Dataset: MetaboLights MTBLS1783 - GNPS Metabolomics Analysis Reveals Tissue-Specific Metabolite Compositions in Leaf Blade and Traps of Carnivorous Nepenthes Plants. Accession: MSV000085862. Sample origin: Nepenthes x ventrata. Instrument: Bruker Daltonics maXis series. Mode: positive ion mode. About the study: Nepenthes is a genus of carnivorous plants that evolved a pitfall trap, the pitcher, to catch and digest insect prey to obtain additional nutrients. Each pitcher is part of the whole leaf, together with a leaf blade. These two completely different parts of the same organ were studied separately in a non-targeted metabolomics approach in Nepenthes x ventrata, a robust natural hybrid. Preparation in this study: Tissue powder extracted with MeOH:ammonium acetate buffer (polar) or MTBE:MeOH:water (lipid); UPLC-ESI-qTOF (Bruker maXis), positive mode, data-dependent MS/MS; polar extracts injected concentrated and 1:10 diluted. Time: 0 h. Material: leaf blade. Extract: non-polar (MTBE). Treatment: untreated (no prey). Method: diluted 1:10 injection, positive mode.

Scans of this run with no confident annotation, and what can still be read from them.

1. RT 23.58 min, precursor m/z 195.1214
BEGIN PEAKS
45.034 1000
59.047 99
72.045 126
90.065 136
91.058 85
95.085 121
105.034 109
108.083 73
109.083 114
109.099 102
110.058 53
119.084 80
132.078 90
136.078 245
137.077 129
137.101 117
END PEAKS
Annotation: Ion formula probably C8H19O5+.
Peak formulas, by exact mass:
m/z 45.034 C2H5O+
m/z 95.085 C7H11+

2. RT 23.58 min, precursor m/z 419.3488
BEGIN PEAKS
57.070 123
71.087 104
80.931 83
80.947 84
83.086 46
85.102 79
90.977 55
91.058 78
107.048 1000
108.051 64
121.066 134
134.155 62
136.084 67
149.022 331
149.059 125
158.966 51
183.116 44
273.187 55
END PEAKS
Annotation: Ion C27H47O3+, likely [M+H]+ of C27H46O3; structure open. This scan alone may not settle the call.
Peak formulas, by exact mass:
m/z 57.070 C4H9+
m/z 83.086 C6H11+
m/z 85.102 C6H13+
m/z 107.048 C7H7O+
m/z 149.059 C9H9O2+
m/z 183.116 C14H15+
Candidates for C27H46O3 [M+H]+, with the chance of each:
octadecyl 3-(4-hydroxyphenyl)propanoate, CCCCCCCCCCCCCCCCCCOC(=O)CCc1ccc(O)cc1 0.30
3-(4-octadecoxyphenyl)propanoic acid, CCCCCCCCCCCCCCCCCCOc1ccc(CCC(=O)O)cc1 0.03
not listed 0.67

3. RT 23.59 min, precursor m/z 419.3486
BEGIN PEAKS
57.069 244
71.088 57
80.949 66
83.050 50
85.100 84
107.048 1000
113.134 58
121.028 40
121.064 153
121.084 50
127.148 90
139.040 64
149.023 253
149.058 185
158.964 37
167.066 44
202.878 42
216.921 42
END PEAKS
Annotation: Ion C27H47O3+, likely [M+H]+ of C27H46O3; structure open. This scan alone may not settle the call.
Peak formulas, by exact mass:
m/z 57.069 C4H9+
m/z 83.050 C5H7O+
m/z 85.100 C6H13+
m/z 107.048 C7H7O+
m/z 121.064 C8H9O+
m/z 127.148 C9H19+
Candidates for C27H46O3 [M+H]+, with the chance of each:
octadecyl 3-(4-hydroxyphenyl)propanoate, CCCCCCCCCCCCCCCCCCOC(=O)CCc1ccc(O)cc1 0.30
3-(4-octadecoxyphenyl)propanoic acid, CCCCCCCCCCCCCCCCCCOc1ccc(CCC(=O)O)cc1 0.03
not listed 0.67

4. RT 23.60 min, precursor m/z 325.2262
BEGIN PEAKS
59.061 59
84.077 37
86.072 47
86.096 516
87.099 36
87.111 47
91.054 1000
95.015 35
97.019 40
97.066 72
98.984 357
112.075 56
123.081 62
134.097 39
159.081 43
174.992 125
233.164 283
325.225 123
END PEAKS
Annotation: Likely Denatonium, CC[N+](CC)(CC(=O)Nc1c(C)cccc1C)Cc1ccccc1 (C21H29N2O, [M]+). Class: Carboxylic acids and derivatives.
Peak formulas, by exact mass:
m/z 86.096 C5H12N+
m/z 91.054 C7H7+ benzyl/tropylium
m/z 123.081 C8H11O+
m/z 159.081 C11H11O+
m/z 233.164 C14H21N2O+ loss of C7H8
m/z 325.225 C21H29N2O+ (precursor)
Candidates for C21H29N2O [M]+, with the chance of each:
Denatonium, CC[N+](CC)(CC(=O)Nc1c(C)cccc1C)Cc1ccccc1 0.86
not listed 0.14

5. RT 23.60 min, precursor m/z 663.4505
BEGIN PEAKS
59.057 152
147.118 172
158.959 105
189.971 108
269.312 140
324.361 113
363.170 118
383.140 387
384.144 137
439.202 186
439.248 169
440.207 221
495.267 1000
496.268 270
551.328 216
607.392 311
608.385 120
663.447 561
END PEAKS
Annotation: Neutral losses: C4H8 to 607.392. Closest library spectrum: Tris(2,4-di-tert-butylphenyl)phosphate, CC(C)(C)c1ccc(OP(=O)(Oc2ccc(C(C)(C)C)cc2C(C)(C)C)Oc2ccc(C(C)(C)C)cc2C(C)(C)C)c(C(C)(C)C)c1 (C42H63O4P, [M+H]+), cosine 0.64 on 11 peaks; too weak to name it.

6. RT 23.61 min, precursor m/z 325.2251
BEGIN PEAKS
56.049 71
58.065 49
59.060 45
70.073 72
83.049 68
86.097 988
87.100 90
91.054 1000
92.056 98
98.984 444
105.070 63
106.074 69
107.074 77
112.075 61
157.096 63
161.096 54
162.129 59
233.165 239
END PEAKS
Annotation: Likely Denatonium, CC[N+](CC)(CC(=O)Nc1c(C)cccc1C)Cc1ccccc1 (C21H29N2O, [M]+). Class: Carboxylic acids and derivatives.
Peak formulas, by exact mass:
m/z 56.049 C3H6N+
m/z 58.065 C3H8N+
m/z 59.060 C2H7N2+
m/z 83.049 C5H7O+
m/z 86.097 C5H12N+
m/z 91.054 C7H7+ benzyl/tropylium
m/z 105.070 C8H9+ (*c1c(C)cccc1C)
m/z 112.075 C6H10NO+
m/z 161.096 C11H13O+
m/z 233.165 C14H21N2O+ loss of C7H8
Candidates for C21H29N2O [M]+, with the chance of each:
Denatonium, CC[N+](CC)(CC(=O)Nc1c(C)cccc1C)Cc1ccccc1 0.86
not listed 0.14

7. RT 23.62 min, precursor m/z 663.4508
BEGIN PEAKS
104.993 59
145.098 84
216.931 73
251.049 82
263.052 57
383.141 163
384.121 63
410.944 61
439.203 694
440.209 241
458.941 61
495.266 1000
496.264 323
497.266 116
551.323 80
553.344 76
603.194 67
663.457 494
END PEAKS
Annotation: [M+H]+ of C42H63O4P; a weak lead is Tris(2,4-di-tert-butylphenyl)phosphate, CC(C)(C)c1ccc(OP(=O)(Oc2ccc(C(C)(C)C)cc2C(C)(C)C)Oc2ccc(C(C)(C)C)cc2C(C)(C)C)c(C(C)(C)C)c1 or something close to it. This scan alone may not settle the call.
Peak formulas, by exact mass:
m/z 383.141 C22H24O4P+
m/z 439.203 C26H32O4P+
m/z 495.266 C30H40O4P+
m/z 553.344 C34H50O4P+
m/z 663.457 C42H64O4P+ (precursor)
Candidates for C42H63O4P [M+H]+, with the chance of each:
Tris(2,4-di-tert-butylphenyl)phosphate, CC(C)(C)c1ccc(OP(=O)(Oc2ccc(C(C)(C)C)cc2C(C)(C)C)Oc2ccc(C(C)(C)C)cc2C(C)(C)C)c(C(C)(C)C)c1 0.19
tris(2,6-ditert-butylphenyl) phosphate, CC(C)(C)c1cccc(C(C)(C)C)c1OP(=O)(Oc1c(C(C)(C)C)cccc1C(C)(C)C)Oc1c(C(C)(C)C)cccc1C(C)(C)C 0.03
not listed 0.78

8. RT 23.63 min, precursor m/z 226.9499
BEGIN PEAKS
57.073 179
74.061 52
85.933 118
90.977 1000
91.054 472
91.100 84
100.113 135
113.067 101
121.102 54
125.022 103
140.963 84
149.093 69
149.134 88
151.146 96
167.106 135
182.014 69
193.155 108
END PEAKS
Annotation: No confident match or formula.

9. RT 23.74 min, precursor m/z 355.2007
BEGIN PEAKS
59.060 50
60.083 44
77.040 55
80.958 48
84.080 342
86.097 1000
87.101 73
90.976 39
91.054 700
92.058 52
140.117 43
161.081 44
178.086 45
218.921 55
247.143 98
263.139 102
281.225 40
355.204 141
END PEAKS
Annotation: Small ions: 91.054 C7H7+, 86.097 C5H12N+, 84.080 C5H10N+, 59.060 C2H7N2+. Formula candidates: C21H27N2O3+ (score 0.15, explains 54%).

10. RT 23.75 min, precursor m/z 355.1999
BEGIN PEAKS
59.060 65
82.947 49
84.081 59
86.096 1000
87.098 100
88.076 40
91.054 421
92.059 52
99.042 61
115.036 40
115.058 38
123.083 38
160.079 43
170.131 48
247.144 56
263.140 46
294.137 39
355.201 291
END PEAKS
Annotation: Formula candidates: C21H27N2O3+ (score 0.69, explains 57%). Top candidate: [M+H]+ of C21H26N2O3. If C21H27N2O3+: main product ions: 263.140 C14H19N2O3+, 247.144 C14H19N2O2+, 91.054 C7H7+, 88.076 C4H10NO+, 86.096 C5H12N+, 84.081 C5H10N+, 59.060 C2H7N2+.

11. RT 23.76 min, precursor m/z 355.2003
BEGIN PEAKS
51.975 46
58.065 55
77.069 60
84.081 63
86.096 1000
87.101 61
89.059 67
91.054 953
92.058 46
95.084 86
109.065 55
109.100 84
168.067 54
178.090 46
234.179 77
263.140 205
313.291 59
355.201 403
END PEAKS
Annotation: Small ions: 91.054 C7H7+, 86.096 C5H12N+, 84.081 C5H10N+, 58.065 C3H8N+.

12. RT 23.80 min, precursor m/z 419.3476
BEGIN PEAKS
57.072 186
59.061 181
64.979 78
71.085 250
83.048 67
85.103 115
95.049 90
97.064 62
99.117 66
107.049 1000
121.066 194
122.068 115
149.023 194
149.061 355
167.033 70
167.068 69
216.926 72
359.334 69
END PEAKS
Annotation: Ion C27H47O3+, likely [M+H]+ of C27H46O3; structure open. This scan alone may not settle the call.
Peak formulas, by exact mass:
m/z 71.085 C5H11+
m/z 83.048 C5H7O+
m/z 95.049 C6H7O+
m/z 97.064 C6H9O+
m/z 99.117 C7H15+
m/z 107.049 C7H7O+
m/z 149.061 C9H9O2+
Candidates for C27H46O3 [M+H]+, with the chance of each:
octadecyl 3-(4-hydroxyphenyl)propanoate, CCCCCCCCCCCCCCCCCCOC(=O)CCc1ccc(O)cc1 0.30
3-(4-octadecoxyphenyl)propanoic acid, CCCCCCCCCCCCCCCCCCOc1ccc(CCC(=O)O)cc1 0.03
not listed 0.67

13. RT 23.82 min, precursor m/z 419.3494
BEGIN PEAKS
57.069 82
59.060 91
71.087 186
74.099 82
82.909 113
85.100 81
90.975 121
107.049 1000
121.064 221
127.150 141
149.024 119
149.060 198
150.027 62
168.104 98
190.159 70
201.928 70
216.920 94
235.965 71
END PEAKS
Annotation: Ion C27H47O3+, likely [M+H]+ of C27H46O3; structure open. This scan alone may not settle the call.
Peak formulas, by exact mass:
m/z 57.069 C4H9+
m/z 85.100 C6H13+
m/z 107.049 C7H7O+
m/z 149.060 C9H9O2+
Candidates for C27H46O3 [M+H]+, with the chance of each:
octadecyl 3-(4-hydroxyphenyl)propanoate, CCCCCCCCCCCCCCCCCCOC(=O)CCc1ccc(O)cc1 0.30
3-(4-octadecoxyphenyl)propanoic acid, CCCCCCCCCCCCCCCCCCOc1ccc(CCC(=O)O)cc1 0.03
not listed 0.67

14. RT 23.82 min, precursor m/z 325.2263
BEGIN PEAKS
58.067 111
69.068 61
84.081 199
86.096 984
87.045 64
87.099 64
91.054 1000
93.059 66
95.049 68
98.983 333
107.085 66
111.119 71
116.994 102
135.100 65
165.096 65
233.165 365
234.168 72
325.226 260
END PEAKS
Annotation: Likely Denatonium, CC[N+](CC)(CC(=O)Nc1c(C)cccc1C)Cc1ccccc1 (C21H29N2O, [M]+). Class: Carboxylic acids and derivatives.
Peak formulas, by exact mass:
m/z 84.081 C5H10N+
m/z 86.096 C5H12N+
m/z 91.054 C7H7+ benzyl/tropylium
m/z 95.049 C6H7O+
m/z 107.085 C8H11+ (*c1c(C)cccc1C)
m/z 233.165 C14H21N2O+ loss of C7H8
m/z 325.226 C21H29N2O+ (precursor)
Candidates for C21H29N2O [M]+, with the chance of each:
Denatonium, CC[N+](CC)(CC(=O)Nc1c(C)cccc1C)Cc1ccccc1 0.86
not listed 0.14

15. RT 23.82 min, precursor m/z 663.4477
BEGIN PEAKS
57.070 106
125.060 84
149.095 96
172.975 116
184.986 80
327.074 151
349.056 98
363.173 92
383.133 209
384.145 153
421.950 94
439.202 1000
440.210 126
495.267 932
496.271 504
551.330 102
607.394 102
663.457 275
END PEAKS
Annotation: [M+H]+ of C42H63O4P; a weak lead is Tris(2,4-di-tert-butylphenyl)phosphate, CC(C)(C)c1ccc(OP(=O)(Oc2ccc(C(C)(C)C)cc2C(C)(C)C)Oc2ccc(C(C)(C)C)cc2C(C)(C)C)c(C(C)(C)C)c1 or something close to it.
Peak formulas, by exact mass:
m/z 57.070 C4H9+
m/z 439.202 C26H32O4P+
m/z 440.210 C26H33O4P+•
m/z 495.267 C30H40O4P+
m/z 551.330 C34H48O4P+
m/z 663.457 C42H64O4P+ (precursor)
Candidates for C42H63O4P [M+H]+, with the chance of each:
Tris(2,4-di-tert-butylphenyl)phosphate, CC(C)(C)c1ccc(OP(=O)(Oc2ccc(C(C)(C)C)cc2C(C)(C)C)Oc2ccc(C(C)(C)C)cc2C(C)(C)C)c(C(C)(C)C)c1 0.22
not listed 0.78
